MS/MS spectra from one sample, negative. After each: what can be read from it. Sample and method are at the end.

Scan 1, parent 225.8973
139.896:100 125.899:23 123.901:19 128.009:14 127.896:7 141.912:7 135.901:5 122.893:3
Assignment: Likely inorganic or metal-containing ion. (p = 0.80) The spectrum may be mixed. Eluted at 42 s. Collision energy 30.

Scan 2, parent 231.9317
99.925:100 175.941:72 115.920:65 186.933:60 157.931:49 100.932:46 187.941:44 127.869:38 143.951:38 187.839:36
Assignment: Likely inorganic or metal-containing ion. (p = 0.80). Eluted at 42 s. Collision energy 30.

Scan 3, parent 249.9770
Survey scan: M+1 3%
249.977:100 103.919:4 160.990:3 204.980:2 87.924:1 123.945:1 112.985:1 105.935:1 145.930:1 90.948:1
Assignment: Likely inorganic or metal-containing ion. (p = 0.80). Eluted at 43 s. Collision energy 30.

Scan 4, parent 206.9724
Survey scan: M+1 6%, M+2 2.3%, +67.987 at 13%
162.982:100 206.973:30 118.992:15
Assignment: Likely inorganic or metal-containing ion. (p = 0.80). Eluted at 43 s. Collision energy 30.

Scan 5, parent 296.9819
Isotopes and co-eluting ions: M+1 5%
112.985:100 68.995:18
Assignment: Likely inorganic or metal-containing ion. (p = 0.65). Eluted at 44 s. Collision energy 30.

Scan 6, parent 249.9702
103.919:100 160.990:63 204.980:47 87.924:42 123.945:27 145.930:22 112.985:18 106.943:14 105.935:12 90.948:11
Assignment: Likely inorganic or metal-containing ion. (p = 0.80) The spectrum may be mixed. Eluted at 44 s. Collision energy 30.

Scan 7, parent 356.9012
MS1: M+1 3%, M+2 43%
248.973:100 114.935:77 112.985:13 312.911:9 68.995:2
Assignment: Likely inorganic or metal-containing ion. (p = 0.80). Eluted at 44 s. Collision energy 30.

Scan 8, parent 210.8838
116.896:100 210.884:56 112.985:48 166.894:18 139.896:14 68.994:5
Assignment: Likely inorganic or metal-containing ion. (p = 0.80). Eluted at 45 s. Collision energy 30.

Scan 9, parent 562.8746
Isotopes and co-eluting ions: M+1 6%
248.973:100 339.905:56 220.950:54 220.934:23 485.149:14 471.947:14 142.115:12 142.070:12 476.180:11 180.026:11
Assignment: Likely inorganic or metal-containing ion. (p = 0.65). Eluted at 45 s. Collision energy 30.

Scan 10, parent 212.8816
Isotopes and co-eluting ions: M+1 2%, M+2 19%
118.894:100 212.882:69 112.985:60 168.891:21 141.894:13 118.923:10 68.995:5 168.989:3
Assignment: Likely inorganic or metal-containing ion. (p = 0.80). Eluted at 45 s. Collision energy 30.

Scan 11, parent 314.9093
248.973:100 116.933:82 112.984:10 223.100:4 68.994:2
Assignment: Likely inorganic or metal-containing ion. (p = 0.80). Eluted at 46 s. Collision energy 30.

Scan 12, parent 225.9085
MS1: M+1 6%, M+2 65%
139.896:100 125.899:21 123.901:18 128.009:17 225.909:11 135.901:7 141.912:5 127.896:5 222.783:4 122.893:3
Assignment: Likely inorganic or metal-containing ion. (p = 0.80). Eluted at 46 s. Collision energy 30.

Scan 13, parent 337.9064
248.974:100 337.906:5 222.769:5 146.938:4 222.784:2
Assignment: Likely inorganic or metal-containing ion. (p = 0.80). Eluted at 46 s. Collision energy 30.

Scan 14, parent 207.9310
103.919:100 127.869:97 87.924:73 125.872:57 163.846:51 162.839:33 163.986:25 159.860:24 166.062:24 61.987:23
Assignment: Likely inorganic or metal-containing ion. (p = 0.80). Eluted at 46 s. Collision energy 30.

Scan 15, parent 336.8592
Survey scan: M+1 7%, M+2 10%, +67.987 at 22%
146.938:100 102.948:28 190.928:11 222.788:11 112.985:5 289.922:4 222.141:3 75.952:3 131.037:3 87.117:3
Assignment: Likely inorganic or metal-containing ion. (p = 0.80). Eluted at 47 s. Collision energy 30.

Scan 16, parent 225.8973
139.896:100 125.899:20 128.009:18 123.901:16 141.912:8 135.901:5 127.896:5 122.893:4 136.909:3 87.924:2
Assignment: Likely inorganic or metal-containing ion. (p = 0.80) The spectrum may be mixed. Eluted at 47 s. Collision energy 30.

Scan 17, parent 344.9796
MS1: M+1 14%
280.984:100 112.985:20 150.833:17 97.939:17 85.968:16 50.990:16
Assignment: Likely inorganic or metal-containing ion. (p = 0.65). Eluted at 47 s. Collision energy 30.

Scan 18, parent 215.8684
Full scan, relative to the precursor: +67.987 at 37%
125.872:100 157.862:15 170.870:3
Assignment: Likely inorganic or metal-containing ion. This scan alone may not settle the call. (p = 0.78). Eluted at 47 s. Collision energy 30.

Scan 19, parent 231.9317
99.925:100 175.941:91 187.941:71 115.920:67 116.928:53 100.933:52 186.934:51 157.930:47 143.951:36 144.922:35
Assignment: Likely inorganic or metal-containing ion. (p = 0.80). Eluted at 48 s. Collision energy 30.

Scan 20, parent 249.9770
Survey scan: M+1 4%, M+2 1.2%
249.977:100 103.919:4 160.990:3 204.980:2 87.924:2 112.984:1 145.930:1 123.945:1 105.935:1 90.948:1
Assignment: Likely inorganic or metal-containing ion. (p = 0.80). Eluted at 48 s. Collision energy 30.

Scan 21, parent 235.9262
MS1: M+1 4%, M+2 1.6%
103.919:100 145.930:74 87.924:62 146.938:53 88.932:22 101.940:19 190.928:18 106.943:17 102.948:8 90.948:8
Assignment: Likely inorganic or metal-containing ion. (p = 0.80). Eluted at 48 s. Collision energy 30.

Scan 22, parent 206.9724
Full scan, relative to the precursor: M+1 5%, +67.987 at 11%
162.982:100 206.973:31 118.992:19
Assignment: Likely inorganic or metal-containing ion. (p = 0.80). Eluted at 49 s. Collision energy 30.

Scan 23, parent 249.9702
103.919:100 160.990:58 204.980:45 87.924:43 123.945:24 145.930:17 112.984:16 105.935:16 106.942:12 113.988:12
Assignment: Likely inorganic or metal-containing ion. (p = 0.80) The spectrum may be mixed. Eluted at 49 s. Collision energy 30.

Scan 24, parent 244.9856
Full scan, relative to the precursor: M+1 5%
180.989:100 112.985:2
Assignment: Ranked ion formulas (unconfirmed): C10H10ClOS2- (score 0.30, explains 51%). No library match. Eluted at 49 s. Collision energy 30.

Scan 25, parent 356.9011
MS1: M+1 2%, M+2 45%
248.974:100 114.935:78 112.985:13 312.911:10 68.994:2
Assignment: Likely inorganic or metal-containing ion. (p = 0.80). Eluted at 50 s. Collision energy 30.

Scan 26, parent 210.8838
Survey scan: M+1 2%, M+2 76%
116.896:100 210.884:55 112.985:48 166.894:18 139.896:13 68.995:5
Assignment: Likely inorganic or metal-containing ion. (p = 0.80). Eluted at 50 s. Collision energy 30.

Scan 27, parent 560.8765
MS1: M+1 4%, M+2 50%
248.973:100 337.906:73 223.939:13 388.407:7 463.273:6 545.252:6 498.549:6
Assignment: Likely inorganic or metal-containing ion. (p = 0.65). Eluted at 50 s. Collision energy 30.

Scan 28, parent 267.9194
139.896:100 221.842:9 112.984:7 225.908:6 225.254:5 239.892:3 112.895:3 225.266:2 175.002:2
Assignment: Likely inorganic or metal-containing ion. (p = 0.80). Eluted at 50 s. Collision energy 30.

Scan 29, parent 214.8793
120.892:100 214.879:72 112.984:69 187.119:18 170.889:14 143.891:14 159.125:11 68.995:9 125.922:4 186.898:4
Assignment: Likely inorganic or metal-containing ion. (p = 0.80). Eluted at 50 s. Collision energy 30.

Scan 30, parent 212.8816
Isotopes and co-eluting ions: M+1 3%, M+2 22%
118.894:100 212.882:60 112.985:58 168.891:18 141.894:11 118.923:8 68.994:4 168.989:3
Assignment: Likely inorganic or metal-containing ion. (p = 0.80). Eluted at 51 s. Collision energy 30.

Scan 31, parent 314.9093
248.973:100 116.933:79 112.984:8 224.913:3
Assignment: Likely inorganic or metal-containing ion. (p = 0.80). Eluted at 51 s. Collision energy 30.

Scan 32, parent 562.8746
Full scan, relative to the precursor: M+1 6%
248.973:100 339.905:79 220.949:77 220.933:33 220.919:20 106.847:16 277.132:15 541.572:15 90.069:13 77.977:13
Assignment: Likely inorganic or metal-containing ion. (p = 0.65). Eluted at 51 s. Collision energy 30.

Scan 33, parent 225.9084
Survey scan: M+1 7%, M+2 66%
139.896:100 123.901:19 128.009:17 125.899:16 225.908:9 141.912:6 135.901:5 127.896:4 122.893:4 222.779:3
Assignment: Likely inorganic or metal-containing ion. (p = 0.80). Eluted at 51 s. Collision energy 30.

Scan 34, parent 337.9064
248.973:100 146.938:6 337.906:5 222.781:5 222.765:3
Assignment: Likely inorganic or metal-containing ion. (p = 0.80). Eluted at 51 s. Collision energy 30.

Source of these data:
Mass spectrometer: Thermo Q Exactive HF-X Orbitrap
Sample: method: reversed phase C30, polarity switching; run type: pooled QC; sample source: Plasma VLDL Fraction; sec fraction: QC Pool; chromatography: Reversed phase; Thermo Accucore C30 (150 x 2.1 mm, 2.6 µm); material: Blood (plasma)
Project: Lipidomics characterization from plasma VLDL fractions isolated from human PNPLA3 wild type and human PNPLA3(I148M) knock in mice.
